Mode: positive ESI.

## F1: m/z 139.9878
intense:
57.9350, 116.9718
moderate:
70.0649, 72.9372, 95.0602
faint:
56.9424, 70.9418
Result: Reads as inorganic or metal-containing ion. (p = 0.80). Retention 62 s.

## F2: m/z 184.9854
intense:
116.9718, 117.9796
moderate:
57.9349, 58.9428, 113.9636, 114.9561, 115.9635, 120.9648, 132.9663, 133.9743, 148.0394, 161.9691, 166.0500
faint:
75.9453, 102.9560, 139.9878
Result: Reads as inorganic or metal-containing ion. (p = 0.80). Retention 62 s.

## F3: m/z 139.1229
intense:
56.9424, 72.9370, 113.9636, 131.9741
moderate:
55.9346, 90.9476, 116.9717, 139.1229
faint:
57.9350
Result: Reads as inorganic or metal-containing ion. (p = 0.80). Retention 62 s.

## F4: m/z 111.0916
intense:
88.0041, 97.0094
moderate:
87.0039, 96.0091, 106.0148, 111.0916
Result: Ion formula C6H11N2+; adduct and structure open. A better scan would help confirm this. Much of the strong signal is not assigned to this ion. Retention 62 s.

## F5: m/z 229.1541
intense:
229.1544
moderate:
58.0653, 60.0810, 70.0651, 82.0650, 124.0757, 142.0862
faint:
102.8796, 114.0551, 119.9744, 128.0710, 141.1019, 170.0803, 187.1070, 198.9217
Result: [M]+ of C11H21N2O3; best candidate, uncertain: Tmap, CC(C(=O)N1CCCC1C(=O)[O-])[N+](C)(C)C. (p = 0.68). Retention 63 s.
Candidates for C11H20N2O3 [M]+, with the chance of each: Tmap, CC(C(=O)N1CCCC1C(=O)[O-])[N+](C)(C)C, p=0.68; other, p=0.32
Assigned peaks: 58.0653 = C3H8N+; 60.0810 = C3H10N+; 70.0651 = C4H8N+; 82.0650 = C5H8N+; 114.0551 = C5H8NO2+; 124.0757 = C7H10NO+; 128.0710 = C6H10NO2+; 141.1019 = C7H13N2O+; 142.0862 = C7H12NO2+; 170.0803 = C8H12NO3+; 187.1070 = C8H15N2O3+; 229.1544 = C11H21N2O3+ (precursor)

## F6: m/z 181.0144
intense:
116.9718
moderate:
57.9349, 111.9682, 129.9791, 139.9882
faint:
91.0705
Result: Reads as inorganic or metal-containing ion. (p = 0.80). Retention 63 s.

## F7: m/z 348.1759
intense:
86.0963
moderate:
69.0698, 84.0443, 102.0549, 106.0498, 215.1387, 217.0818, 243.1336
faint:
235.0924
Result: Tentatively Ile-Glu-Ser, CCC(C)C(N)C(=O)NC(CCC(=O)O)C(=O)NC(CO)C(=O)O or a related isomer (C14H25N3O7, [M+H]+). Class: Polypeptides. (p = 0.58). Retention 64 s.
Candidates for C14H25N3O7 [M+H]+, with the chance of each: Ile-Glu-Ser, CCC(C)C(N)C(=O)NC(CCC(=O)O)C(=O)NC(CO)C(=O)O, p=0.58; Leu-Glu-Ser, CC(C)CC(N)C(=O)NC(CCC(=O)O)C(=O)NC(CO)C(=O)O, p=0.05; other, p=0.37
Assigned peaks: 69.0698 = C5H9+; 84.0443 = C4H6NO+; 86.0963 = C5H12N+; 102.0549 = C4H8NO2+; 106.0498 = C3H8NO3+; 215.1387 = C10H19N2O3+; 217.0818 = C8H13N2O5+; 235.0924 = C8H15N2O6+; 243.1336 = C11H19N2O4+

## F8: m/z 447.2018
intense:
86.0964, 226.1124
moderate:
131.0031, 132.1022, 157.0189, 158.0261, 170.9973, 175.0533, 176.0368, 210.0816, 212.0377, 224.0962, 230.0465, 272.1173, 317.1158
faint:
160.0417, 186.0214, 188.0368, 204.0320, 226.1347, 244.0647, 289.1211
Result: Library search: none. No formula scored well. By mass alone: 132.1022 C6H14NO2+, 86.0964 C5H12N+. Commonly read as 86.0964 (leucine or isoleucine immonium), though other structures fit. Retention 64 s.

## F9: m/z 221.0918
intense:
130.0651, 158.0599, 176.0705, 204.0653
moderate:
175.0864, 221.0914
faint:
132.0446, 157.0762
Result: [M+H]+ of C11H12N2O3; best candidate, uncertain: Oxindolylalanine, NC(CC1C(=O)Nc2ccccc21)C(=O)O. (p = 0.60). Retention 64 s.
Candidates for C11H12N2O3 [M+H]+, with the chance of each: Oxindolylalanine, NC(CC1C(=O)Nc2ccccc21)C(=O)O, p=0.60; 2-amino-3-(5-hydroxy-1H-indol-4-yl)propanoic acid, NC(Cc1c(O)ccc2[nH]ccc12)C(=O)O, p=0.04; 3-(4-oxo-2,3-dihydro-1H-quinazolin-2-yl)propanoic acid, O=C(O)CCC1NC(=O)c2ccccc2N1, p=0.03; other, p=0.33
Assigned peaks: 130.0651 = C9H8N+; 132.0446 = C8H6NO+; 157.0762 = C10H9N2+; 158.0599 = C10H8NO+; 175.0864 = C10H11N2O+; 176.0705 = C10H10NO2+; 204.0653 = C11H10NO3+; 221.0914 = C11H13N2O3+ (precursor)

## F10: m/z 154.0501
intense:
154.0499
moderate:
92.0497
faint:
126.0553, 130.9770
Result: Tentative composition C7H8NO3+. (p = 0.72). Retention 65 s.
Assigned peaks: 92.0497 = C6H6N+; 126.0553 = C6H8NO2+; 154.0499 = C7H8NO3+ (precursor)

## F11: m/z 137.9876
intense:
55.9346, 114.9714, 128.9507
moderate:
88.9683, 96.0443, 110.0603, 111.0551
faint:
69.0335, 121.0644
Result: Reads as inorganic or metal-containing ion. (p = 0.80). Retention 65 s.

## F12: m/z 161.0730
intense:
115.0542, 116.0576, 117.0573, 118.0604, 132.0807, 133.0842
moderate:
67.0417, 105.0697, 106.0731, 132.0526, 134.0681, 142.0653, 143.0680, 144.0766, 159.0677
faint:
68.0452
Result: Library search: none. No formula scored well. Retention 66 s.

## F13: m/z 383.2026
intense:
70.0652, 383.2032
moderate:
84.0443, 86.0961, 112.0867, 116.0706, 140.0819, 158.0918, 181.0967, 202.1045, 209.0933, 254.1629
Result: Tentatively PyroGlu-Pro-Arg, NC(N)=NCCCC(NC(=O)C1CCCN1C(=O)C1CCC(=O)N1)C(=O)O or a related isomer (C16H26N6O5, [M+H]+). (p = 0.57). Retention 67 s.
Candidates for C16H26N6O5 [M+H]+, with the chance of each: PyroGlu-Pro-Arg, NC(N)=NCCCC(NC(=O)C1CCCN1C(=O)C1CCC(=O)N1)C(=O)O, p=0.57; other, p=0.43
Assigned peaks: 70.0652 = C4H8N+; 84.0443 = C4H6NO+; 86.0961 = C5H12N+; 112.0867 = C5H10N3+; 116.0706 = C5H10NO2+; 140.0819 = C6H10N3O+; 158.0918 = C6H12N3O2+; 181.0967 = C9H13N2O2+; 383.2032 = C16H27N6O5+ (precursor)

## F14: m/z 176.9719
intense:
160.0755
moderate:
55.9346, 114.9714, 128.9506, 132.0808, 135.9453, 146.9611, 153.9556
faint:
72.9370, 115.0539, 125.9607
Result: Probably not a sample metabolite as such: iron adduct ion, FeC3H7NO4+. (p = 0.94). Retention 68 s.

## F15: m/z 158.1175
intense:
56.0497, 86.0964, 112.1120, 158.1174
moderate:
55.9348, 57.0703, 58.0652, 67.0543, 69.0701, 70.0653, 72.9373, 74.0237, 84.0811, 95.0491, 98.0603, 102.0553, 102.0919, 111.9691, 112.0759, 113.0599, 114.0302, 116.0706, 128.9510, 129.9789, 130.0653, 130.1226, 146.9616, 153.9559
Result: C8H16NO2+; most likely C8H15NO2 as [M+H]+. No structure assigned. (p = 0.83). Retention 69 s.
Candidates for C8H15NO2 [M+H]+, with the chance of each: 2-(ethenylamino)-4-methylpentanoic acid, C=CNC(CC(C)C)C(=O)O, p=0.12; 2-methyl-4-(2-methylpropyl)-1,3-oxazolidin-5-one, CC(C)CC1NC(C)OC1=O, p=0.04; other, p=0.84
Assigned peaks: 56.0497 = C3H6N+; 57.0703 = C4H9+; 58.0652 = C3H8N+; 67.0543 = C5H7+; 69.0701 = C5H9+; 70.0653 = C4H8N+; 74.0237 = C2H4NO2+; 84.0811 = C5H10N+; 86.0964 = C5H12N+; 95.0491 = C6H7O+; 98.0603 = C5H8NO+; 102.0553 = C4H8NO2+; 102.0919 = C5H12NO+; 112.0759 = C6H10NO+; 112.1120 = C7H14N+; 113.0599 = C6H9O2+; 116.0706 = C5H10NO2+; 130.1226 = C7H16NO+; 158.1174 = C8H16NO2+ (precursor)

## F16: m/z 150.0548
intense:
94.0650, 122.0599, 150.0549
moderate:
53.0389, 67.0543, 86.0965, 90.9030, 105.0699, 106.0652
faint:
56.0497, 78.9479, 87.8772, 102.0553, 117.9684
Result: Likely Pyridoxal, Cc1ncc(CO)c(C=O)c1O (C8H9NO3, [M+H-H2O]+). (p = 0.73). Retention 70 s.
Candidates for C8H9NO3 [M+H-H2O]+, with the chance of each: Pyridoxal, Cc1ncc(CO)c(C=O)c1O, p=0.73; other, p=0.27
Assigned peaks: 53.0389 = C4H5+; 67.0543 = C5H7+; 94.0650 = C6H8N+; 106.0652 = C7H8N+; 122.0599 = C7H8NO+; 150.0549 = C8H8NO2+ (precursor)

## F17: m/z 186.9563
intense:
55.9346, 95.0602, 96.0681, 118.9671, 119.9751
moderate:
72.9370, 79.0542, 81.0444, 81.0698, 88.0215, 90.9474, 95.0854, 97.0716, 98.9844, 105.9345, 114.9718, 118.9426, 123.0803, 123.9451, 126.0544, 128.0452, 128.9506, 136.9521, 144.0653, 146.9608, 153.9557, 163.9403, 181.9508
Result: Probably not a sample metabolite as such: iron adduct ion, FeC4H5NO4+. (p = 0.86). Retention 72 s.

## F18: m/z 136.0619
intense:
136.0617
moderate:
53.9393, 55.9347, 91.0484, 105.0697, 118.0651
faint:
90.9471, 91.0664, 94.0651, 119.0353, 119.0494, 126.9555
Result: Ion formula C5H6N5+; adduct and structure open. Retention 73 s.

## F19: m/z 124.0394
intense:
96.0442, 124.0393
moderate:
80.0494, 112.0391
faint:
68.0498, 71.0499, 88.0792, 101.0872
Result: C6H6NO2+; most likely C6H5NO2 as [M+H]+. No structure assigned. (p = 0.79). Retention 74 s.
Assigned peaks: 68.0498 = C4H6N+; 80.0494 = C5H6N+; 96.0442 = C5H6NO+; 124.0393 = C6H6NO2+ (precursor)

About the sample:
Organism or sample type: Mus musculus
Instrument: Q Exactive
Preparation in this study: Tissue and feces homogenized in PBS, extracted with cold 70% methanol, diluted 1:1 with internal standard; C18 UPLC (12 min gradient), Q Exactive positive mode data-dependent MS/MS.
Material: blood serum
Extract: 70% methanol
Project: BAAT knockout mouse metabolome
Accession: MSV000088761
